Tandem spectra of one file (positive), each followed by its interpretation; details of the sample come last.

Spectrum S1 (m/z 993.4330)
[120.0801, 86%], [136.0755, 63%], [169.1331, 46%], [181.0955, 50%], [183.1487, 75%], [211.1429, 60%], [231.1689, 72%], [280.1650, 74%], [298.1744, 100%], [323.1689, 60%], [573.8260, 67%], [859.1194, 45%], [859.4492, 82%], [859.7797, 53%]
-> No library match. Formula: undetermined. Fragments with one fitting formula: 120.0801 C8H10N+. Possible markers: 120.0801 (phenylalanine immonium). RT = 5.4 min

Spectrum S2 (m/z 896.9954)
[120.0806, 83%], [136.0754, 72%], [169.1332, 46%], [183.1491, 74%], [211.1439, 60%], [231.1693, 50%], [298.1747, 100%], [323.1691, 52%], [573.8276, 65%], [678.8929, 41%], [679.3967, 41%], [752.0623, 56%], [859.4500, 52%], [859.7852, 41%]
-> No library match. Formula: undetermined. Fragments with one fitting formula: 120.0806 C8H10N+. Possible markers: 120.0806 (phenylalanine immonium). RT = 5.4 min

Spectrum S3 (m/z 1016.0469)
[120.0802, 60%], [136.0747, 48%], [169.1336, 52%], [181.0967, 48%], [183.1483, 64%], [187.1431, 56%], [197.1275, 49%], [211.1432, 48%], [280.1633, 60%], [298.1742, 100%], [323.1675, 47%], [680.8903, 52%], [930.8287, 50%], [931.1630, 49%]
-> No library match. Formula: undetermined. Fragments with one fitting formula: 120.0802 C8H10N+. Possible markers: 120.0802 (phenylalanine immonium). RT = 5.4 min

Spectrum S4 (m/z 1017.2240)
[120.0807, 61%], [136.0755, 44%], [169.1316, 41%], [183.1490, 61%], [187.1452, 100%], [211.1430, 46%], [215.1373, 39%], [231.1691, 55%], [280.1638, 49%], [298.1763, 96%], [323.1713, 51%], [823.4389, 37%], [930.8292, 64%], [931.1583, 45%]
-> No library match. Formula: undetermined. Fragments with one fitting formula: 120.0807 C8H10N+. Possible markers: 120.0807 (phenylalanine immonium). RT = 5.4 min

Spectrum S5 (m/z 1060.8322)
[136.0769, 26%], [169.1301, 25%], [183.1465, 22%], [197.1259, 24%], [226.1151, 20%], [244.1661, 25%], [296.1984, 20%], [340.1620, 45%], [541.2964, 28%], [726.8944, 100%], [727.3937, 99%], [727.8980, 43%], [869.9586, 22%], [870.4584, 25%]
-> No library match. Formula: undetermined. Fragments with one fitting formula: 136.0769 C8H10NO+. Possible markers: 136.0769 (tyrosine immonium). RT = 5.5 min

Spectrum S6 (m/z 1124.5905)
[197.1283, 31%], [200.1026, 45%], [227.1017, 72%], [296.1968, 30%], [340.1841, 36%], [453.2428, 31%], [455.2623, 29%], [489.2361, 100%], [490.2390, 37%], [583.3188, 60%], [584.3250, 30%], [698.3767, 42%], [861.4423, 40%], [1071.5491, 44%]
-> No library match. Formula: undetermined. RT = 5.6 min

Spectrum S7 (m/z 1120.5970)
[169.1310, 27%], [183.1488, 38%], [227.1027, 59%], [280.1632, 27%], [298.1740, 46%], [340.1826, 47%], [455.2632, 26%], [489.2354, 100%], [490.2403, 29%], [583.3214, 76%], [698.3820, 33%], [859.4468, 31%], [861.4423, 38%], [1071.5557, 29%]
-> Tentative composition C54H90NO23+. This ion alone may not settle the call. RT = 5.6 min

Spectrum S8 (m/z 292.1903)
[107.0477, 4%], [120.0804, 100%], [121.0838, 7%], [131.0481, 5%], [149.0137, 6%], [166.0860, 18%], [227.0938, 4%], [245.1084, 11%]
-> Likely formula C17H25NO3 ([M+H]+, ion C17H26NO3+). Likely class: Carboxylic acids and derivatives. This scan alone may not settle the call. RT = 6.2 min.
Candidates for C17H25NO3 [M+H]+, with the chance of each: Phe-C8:0, CCCCCCCC(=O)NC(Cc1ccccc1)C(=O)O 47% | none of these 53%
Annotated peaks: m/z 166.0860 C9H12NO2+ | m/z 120.0804 C8H10N+

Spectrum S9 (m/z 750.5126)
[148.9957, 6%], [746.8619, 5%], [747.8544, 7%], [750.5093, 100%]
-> Tentative composition C42H73NO8P+. This scan alone may not settle the call. RT = 9.7 min

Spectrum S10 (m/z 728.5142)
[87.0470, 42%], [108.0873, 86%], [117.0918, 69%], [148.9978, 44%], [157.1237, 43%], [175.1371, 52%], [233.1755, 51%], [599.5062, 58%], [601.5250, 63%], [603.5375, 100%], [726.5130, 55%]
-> Tentative composition C40H73NO8P+. What was isolated is the M+2 isotope of that ion. RT = 9.7 min

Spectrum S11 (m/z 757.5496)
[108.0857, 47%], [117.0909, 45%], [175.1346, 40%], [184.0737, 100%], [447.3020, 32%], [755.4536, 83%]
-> Likely formula C41H74NO8P ([M+NH4]+, ion C41H78N2O8P+). RT = 9.9 min

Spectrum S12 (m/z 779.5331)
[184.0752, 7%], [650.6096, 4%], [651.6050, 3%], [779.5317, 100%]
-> Tentative composition C41H77N2NaO8P+. This ion alone may not settle the call. RT = 9.9 min

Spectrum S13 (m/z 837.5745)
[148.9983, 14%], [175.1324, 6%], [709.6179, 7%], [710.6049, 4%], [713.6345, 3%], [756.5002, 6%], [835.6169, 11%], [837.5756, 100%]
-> Tentative composition C46H87KO8P+. This ion alone may not settle the call. RT = 10.3 min

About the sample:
Source given for the study: food metagenome
Instrument: maXis
Method: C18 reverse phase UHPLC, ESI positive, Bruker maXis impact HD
Setting: solid material, frozen
Extract: ethanol-water (19:1)
Material: Cheese_goat_semi_hard_or_soft
Title: GFOP - Food - Beverage - Data set 1
